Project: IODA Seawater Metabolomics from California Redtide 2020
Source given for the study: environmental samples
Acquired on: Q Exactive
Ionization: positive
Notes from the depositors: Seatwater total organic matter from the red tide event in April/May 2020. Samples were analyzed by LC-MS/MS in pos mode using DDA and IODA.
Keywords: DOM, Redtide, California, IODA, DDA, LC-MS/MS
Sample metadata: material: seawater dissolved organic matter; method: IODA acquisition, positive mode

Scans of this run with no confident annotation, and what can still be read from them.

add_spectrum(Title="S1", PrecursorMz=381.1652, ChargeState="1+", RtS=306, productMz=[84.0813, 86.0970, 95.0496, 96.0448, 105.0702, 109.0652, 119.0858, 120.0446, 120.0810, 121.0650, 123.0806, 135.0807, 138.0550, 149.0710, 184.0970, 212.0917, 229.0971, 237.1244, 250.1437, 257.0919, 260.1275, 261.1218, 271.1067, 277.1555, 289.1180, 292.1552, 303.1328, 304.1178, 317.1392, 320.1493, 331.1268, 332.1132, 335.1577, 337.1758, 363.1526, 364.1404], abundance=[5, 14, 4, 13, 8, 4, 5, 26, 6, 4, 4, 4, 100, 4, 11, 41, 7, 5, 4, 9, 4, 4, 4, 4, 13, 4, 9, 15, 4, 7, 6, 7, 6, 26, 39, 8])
Likely formula C18H24N2O7 ([M+H]+, ion C18H25N2O7+). (p = 0.87).
Assigned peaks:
84.0813 C5H10N+
86.0970 C5H12N+
96.0448 C5H6NO+
105.0702 C8H9+
109.0652 C7H9O+
119.0858 C9H11+
120.0446 C7H6NO+
120.0810 C8H10N+
138.0550 C7H8NO2+
149.0710 C8H9N2O+
184.0970 C9H14NO3+
212.0917 C10H14NO4+
229.0971 C13H13N2O2+
237.1244 C12H17N2O3+
250.1437 C14H20NO3+
289.1180 C15H17N2O4+ (loss of C3H8O3)
292.1552 C16H22NO4+ (loss of C2H3NO3)
304.1178 C16H18NO5+ (loss of C2H7NO2)
320.1493 C17H22NO5+ (loss of CH3NO2)
332.1132 C17H18NO6+ (loss of CH7NO)
337.1758 C17H25N2O5+ (loss of CO2)
364.1404 C18H22NO7+ (loss of NH3)

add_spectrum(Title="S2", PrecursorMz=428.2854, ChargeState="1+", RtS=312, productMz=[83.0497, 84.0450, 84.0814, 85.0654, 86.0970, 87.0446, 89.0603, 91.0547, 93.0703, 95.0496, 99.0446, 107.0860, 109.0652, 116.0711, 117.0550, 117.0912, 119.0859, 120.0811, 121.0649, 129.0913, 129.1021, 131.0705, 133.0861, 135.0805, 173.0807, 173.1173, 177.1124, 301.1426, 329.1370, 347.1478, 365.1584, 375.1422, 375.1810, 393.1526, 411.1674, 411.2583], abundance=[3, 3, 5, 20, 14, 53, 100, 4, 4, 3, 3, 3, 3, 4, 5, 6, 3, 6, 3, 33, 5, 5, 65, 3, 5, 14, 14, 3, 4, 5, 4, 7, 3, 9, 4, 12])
Tentatively C=CCOCCOCCOCCOCCOCCOCCOCCOCCO (C19H38O9, [M+NH4]+). Class: Organooxygen compounds. (p = 0.59).
Assigned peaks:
85.0654 C5H9O+
87.0446 C4H7O2+
89.0603 C4H9O2+
93.0703 C7H9+
117.0550 C5H9O3+
117.0912 C6H13O2+
129.0913 C7H13O2+
131.0705 C6H11O3+
173.0807 C8H13O4+
173.1173 C9H17O3+
177.1124 C8H17O4+
411.2583 C19H39O9+ (loss of NH3)
Candidates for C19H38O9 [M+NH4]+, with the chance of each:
C=CCOCCOCCOCCOCCOCCOCCOCCOCCO 0.59
C=C(C)OCCOCCOCCOCCOCCOCCOCCOCCO 0.05
something else 0.36

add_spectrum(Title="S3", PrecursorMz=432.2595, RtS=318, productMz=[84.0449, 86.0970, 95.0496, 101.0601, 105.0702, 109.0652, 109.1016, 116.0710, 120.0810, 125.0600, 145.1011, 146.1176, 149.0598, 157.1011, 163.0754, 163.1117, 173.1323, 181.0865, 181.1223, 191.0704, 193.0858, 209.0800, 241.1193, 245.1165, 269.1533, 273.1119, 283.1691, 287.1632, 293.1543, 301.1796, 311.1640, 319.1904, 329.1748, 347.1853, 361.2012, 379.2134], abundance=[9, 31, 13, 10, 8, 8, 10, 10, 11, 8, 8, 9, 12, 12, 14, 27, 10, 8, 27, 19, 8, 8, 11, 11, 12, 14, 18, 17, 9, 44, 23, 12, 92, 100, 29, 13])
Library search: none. Candidate ion formulas, none certain: C21H38NO8+, score 0.37. By mass alone: 173.1323 C13H17+, 163.1117 C11H15O+, 157.1011 C12H13+, 146.1176 C7H16NO2+, 125.0600 C7H9O2+, 120.0810 C8H10N+, 116.0710 C5H10NO2+, 109.1016 C8H13+, 109.0652 C7H9O+, 105.0702 C8H9+, 101.0601 C5H9O2+, 95.0496 C6H7O+, 84.0449 C4H6NO+.

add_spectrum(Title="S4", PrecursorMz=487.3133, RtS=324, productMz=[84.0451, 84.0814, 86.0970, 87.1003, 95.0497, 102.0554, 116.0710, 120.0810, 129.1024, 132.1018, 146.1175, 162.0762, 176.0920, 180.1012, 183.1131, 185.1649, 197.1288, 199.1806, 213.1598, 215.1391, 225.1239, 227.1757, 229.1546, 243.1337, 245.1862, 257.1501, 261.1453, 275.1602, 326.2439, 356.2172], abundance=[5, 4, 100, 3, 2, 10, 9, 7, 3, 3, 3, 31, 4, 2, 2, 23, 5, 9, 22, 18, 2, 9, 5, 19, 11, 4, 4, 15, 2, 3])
Best ion formula, uncertain: C23H43N4O7+. (p = 0.51).
Assigned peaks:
84.0451 C4H6NO+
84.0814 C5H10N+
86.0970 C5H12N+
102.0554 C4H8NO2+
116.0710 C5H10NO2+
120.0810 C8H10N+
162.0762 C6H12NO4+
185.1649 C10H21N2O+
197.1288 C10H17N2O2+
199.1806 C11H23N2O+
213.1598 C11H21N2O2+
215.1391 C10H19N2O3+
227.1757 C12H23N2O2+
229.1546 C11H21N2O3+
243.1337 C11H19N2O4+
245.1862 C12H25N2O3+
257.1501 C12H21N2O4+
261.1453 C11H21N2O5+
275.1602 C12H23N2O5+

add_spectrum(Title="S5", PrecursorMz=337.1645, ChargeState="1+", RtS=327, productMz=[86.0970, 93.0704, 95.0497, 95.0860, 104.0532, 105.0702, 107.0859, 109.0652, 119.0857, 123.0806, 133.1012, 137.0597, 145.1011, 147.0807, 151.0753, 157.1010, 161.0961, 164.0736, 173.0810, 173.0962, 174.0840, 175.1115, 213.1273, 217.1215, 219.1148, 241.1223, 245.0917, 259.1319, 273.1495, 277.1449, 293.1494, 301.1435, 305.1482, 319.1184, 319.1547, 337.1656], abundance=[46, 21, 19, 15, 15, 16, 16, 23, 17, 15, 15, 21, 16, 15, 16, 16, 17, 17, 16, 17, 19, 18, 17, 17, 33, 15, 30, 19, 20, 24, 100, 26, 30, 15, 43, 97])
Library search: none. No formula scored well. Mass differences fit H2O to 319.1547, 2 H2O to 301.1435, C2H4O2 to 277.1449, CH2O2 + H2O to 273.1495. By mass alone: 173.0810 C8H13O4+, 157.1010 C12H13+, 151.0753 C9H11O2+, 137.0597 C8H9O2+, 123.0806 C8H11O+, 119.0857 C9H11+, 109.0652 C7H9O+, 107.0859 C8H11+, 105.0702 C8H9+, 95.0860 C7H11+, 95.0497 C6H7O+, 93.0704 C7H9+.

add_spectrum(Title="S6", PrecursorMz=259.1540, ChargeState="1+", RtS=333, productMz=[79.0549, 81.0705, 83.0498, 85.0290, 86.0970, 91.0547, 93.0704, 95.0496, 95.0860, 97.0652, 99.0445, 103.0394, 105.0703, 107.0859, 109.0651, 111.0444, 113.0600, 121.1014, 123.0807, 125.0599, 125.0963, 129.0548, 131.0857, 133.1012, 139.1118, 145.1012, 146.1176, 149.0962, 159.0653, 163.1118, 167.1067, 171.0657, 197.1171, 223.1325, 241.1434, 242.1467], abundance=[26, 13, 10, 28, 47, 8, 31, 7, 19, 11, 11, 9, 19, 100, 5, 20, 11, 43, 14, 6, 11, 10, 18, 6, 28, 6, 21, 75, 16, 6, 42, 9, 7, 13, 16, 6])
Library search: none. No formula scored well. Mass differences fit H2O to 241.1434, 2 H2O to 223.1325. By mass alone: 171.0657 C8H11O4+, 167.1067 C10H15O2+, 159.0653 C7H11O4+, 139.1118 C9H15O+, 129.0548 C6H9O3+, 125.0963 C8H13O+, 125.0599 C7H9O2+, 123.0807 C8H11O+, 113.0600 C6H9O2+, 111.0444 C6H7O2+, 109.0651 C7H9O+, 107.0859 C8H11+, 103.0394 C4H7O3+, 99.0445 C5H7O2+, 97.0652 C6H9O+, 95.0860 C7H11+, 95.0496 C6H7O+, 93.0704 C7H9+.

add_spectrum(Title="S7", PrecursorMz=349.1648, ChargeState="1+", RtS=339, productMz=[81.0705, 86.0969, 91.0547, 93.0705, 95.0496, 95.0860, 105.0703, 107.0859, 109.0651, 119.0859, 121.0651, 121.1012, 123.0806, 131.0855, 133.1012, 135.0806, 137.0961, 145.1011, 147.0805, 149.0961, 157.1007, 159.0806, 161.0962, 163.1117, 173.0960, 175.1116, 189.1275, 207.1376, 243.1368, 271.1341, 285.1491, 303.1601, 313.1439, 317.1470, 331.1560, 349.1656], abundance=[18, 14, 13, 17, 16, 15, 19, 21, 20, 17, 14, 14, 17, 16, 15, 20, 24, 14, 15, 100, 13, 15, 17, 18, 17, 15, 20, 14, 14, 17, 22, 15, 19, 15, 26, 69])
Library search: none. No formula scored well. Mass differences fit 2 H2O to 313.1439, CH2O2 to 303.1601, CH2O2 + H2O to 285.1491. By mass alone: 163.1117 C11H15O+, 149.0961 C10H13O+, 137.0961 C9H13O+, 123.0806 C8H11O+, 121.0651 C8H9O+, 119.0859 C9H11+, 109.0651 C7H9O+, 107.0859 C8H11+, 105.0703 C8H9+, 95.0860 C7H11+, 95.0496 C6H7O+, 91.0547 C7H7+, 86.0969 C5H12N+.

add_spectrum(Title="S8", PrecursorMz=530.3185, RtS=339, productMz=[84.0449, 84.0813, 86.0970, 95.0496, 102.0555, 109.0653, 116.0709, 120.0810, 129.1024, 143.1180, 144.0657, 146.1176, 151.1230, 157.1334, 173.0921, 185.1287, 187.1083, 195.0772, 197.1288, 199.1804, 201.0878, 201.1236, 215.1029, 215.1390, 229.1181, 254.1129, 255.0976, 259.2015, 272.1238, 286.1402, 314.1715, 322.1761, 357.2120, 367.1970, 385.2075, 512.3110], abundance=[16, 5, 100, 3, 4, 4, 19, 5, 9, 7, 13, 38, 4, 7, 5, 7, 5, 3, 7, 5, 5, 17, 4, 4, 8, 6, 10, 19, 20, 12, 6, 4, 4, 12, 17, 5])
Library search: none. No formula scored well. By mass alone: 157.1334 C8H17N2O+, 146.1176 C7H16NO2+, 144.0657 C6H10NO3+, 143.1180 C7H15N2O+, 129.1024 C6H13N2O+, 116.0709 C5H10NO2+.

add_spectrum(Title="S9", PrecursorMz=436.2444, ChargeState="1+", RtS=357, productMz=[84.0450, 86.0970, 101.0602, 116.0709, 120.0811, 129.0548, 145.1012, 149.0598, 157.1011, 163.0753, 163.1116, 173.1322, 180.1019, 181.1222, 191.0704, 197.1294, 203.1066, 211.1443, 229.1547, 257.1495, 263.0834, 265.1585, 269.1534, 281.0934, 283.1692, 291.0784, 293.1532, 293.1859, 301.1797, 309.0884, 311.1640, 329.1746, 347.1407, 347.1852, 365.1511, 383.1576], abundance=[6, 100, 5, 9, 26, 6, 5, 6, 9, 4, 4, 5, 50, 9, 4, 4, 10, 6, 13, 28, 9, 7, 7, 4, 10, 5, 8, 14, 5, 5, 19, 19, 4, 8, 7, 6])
Likely formula C22H33N3O6 ([M+H]+, ion C22H34N3O6+). Class: Polypeptides. A better scan would help confirm this. (p = 0.88).
Assigned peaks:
84.0450 C4H6NO+
86.0970 C5H12N+
101.0602 C5H9O2+
116.0709 C5H10NO2+
120.0811 C8H10N+
129.0548 C6H9O3+
149.0598 C9H9O2+
157.1011 C12H13+
173.1322 C13H17+
180.1019 C10H14NO2+
181.1222 C11H17O2+
197.1294 C10H17N2O2+
203.1066 C13H15O2+
211.1443 C11H19N2O2+
229.1547 C11H21N2O3+
257.1495 C12H21N2O4+
265.1585 C19H21O+
269.1534 C18H21O2+
283.1692 C19H23O2+
293.1532 C20H21O2+
293.1859 C16H25N2O3+
301.1797 C19H25O3+
311.1640 C20H23O3+
329.1746 C20H25O4+
347.1852 C20H27O5+ (loss of C2H7N3O)

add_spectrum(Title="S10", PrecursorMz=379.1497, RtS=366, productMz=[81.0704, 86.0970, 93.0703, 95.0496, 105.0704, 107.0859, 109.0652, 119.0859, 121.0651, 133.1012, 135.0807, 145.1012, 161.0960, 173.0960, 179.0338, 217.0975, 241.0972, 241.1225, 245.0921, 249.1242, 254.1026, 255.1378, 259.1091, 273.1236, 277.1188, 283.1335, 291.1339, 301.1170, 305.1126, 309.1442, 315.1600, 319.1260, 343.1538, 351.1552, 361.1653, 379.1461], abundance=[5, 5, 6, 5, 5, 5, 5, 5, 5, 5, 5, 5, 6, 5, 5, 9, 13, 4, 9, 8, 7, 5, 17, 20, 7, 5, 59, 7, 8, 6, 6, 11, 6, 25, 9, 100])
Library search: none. Candidate ion formulas, none certain: C18H23N2O7+, score 0.40. Mass differences fit CO to 351.1552, C6H10O5 to 217.0975. By mass alone: 121.0651 C8H9O+, 119.0859 C9H11+, 109.0652 C7H9O+, 107.0859 C8H11+, 105.0704 C8H9+, 95.0496 C6H7O+, 93.0703 C7H9+.

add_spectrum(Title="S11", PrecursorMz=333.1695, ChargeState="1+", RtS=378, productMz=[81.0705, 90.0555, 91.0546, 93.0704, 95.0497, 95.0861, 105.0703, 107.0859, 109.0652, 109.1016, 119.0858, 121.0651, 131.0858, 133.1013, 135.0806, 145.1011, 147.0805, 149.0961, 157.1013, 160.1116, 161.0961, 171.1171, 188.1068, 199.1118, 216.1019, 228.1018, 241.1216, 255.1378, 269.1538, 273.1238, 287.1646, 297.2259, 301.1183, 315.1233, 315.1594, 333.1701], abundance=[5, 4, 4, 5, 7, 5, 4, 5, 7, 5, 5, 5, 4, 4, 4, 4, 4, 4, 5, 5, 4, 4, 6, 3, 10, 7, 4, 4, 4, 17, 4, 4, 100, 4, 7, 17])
Ion formula C19H25O5+; adduct and structure open. Some main peaks are unassigned, so the spectrum may be mixed.

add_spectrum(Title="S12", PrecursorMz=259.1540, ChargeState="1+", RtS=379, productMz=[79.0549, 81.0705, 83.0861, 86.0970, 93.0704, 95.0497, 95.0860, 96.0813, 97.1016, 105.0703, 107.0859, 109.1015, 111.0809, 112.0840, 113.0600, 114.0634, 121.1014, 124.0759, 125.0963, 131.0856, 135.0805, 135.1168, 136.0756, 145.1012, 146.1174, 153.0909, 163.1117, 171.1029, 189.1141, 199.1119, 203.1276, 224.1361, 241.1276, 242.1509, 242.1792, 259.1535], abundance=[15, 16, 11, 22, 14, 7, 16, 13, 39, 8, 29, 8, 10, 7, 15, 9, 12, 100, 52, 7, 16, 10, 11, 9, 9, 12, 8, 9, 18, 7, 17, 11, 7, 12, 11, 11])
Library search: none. No formula scored well. Mass differences fit C6H10O5 to 97.1016. By mass alone: 136.0756 C8H10NO+, 135.1168 C10H15+, 125.0963 C8H13O+, 124.0759 C7H10NO+, 113.0600 C6H9O2+, 111.0809 C7H11O+, 109.1015 C8H13+, 107.0859 C8H11+, 97.1016 C7H13+, 96.0813 C6H10N+, 95.0860 C7H11+, 95.0497 C6H7O+, 93.0704 C7H9+, 83.0861 C6H11+.

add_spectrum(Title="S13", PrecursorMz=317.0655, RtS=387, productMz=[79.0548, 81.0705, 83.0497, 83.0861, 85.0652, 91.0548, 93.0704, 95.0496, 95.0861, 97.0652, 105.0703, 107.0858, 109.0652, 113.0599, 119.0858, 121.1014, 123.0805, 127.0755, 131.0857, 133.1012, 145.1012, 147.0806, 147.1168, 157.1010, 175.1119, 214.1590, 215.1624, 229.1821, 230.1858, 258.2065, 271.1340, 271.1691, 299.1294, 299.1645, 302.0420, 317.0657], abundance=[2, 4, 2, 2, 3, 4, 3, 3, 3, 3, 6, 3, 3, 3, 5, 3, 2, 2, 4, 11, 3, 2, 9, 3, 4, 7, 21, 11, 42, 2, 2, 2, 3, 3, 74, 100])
Ion formula C16H13O7+; adduct and structure open.

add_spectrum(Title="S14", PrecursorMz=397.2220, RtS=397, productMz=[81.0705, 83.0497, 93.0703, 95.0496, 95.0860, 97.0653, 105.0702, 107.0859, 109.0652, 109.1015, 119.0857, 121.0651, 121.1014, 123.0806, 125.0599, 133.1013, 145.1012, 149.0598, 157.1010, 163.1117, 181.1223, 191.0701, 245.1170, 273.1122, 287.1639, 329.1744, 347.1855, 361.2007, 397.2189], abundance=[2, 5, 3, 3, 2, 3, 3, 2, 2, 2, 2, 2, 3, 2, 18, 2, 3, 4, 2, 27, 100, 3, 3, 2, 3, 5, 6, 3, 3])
Best ion formula, uncertain: C21H33O7+. (p = 0.77).
Assigned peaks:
83.0497 C5H7O+
125.0599 C7H9O2+
163.1117 C11H15O+
181.1223 C11H17O2+
329.1744 C20H25O4+ (loss of CH8O3)
347.1855 C20H27O5+ (loss of CH6O2)
397.2189 C21H33O7+ precursor

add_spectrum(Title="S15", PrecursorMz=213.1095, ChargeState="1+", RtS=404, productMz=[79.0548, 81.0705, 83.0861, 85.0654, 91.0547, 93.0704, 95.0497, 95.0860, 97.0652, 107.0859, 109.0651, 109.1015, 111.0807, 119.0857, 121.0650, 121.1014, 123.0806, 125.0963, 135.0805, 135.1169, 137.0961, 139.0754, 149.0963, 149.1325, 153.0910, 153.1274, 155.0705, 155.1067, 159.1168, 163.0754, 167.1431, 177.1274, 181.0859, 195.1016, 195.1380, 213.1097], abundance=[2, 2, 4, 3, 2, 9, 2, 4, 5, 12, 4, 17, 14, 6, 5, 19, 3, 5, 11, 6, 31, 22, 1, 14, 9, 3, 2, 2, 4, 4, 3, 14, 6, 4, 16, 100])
Best ion formula, uncertain: C9H18NaO4+. (p = 0.75).
Assigned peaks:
79.0548 C6H7+
81.0705 C6H9+
83.0861 C6H11+
85.0654 C5H9O+
91.0547 C7H7+
93.0704 C7H9+
95.0497 C6H7O+
95.0860 C7H11+
97.0652 C6H9O+
107.0859 C8H11+
109.0651 C7H9O+
109.1015 C8H13+
111.0807 C7H11O+
119.0857 C9H11+ (loss of H7NaO4)
121.0650 C8H9O+ (loss of CH9NaO3)
123.0806 C8H11O+ (loss of CH7NaO3)
125.0963 C8H13O+ (loss of CH5NaO3)
137.0961 C9H13O+ (loss of H5NaO3)
139.0754 C8H11O2+ (loss of CH7NaO2)
153.0910 C9H13O2+ (loss of H5NaO2)
155.1067 C9H15O2+ (loss of H3NaO2)
213.1097 C9H18NaO4+ precursor

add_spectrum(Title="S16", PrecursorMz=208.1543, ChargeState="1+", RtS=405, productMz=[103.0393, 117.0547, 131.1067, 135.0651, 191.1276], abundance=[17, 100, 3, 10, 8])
Likely formula C9H18O4 ([M+NH4]+, ion C9H22NO4+). Some main peaks are unassigned, so the spectrum may be mixed.
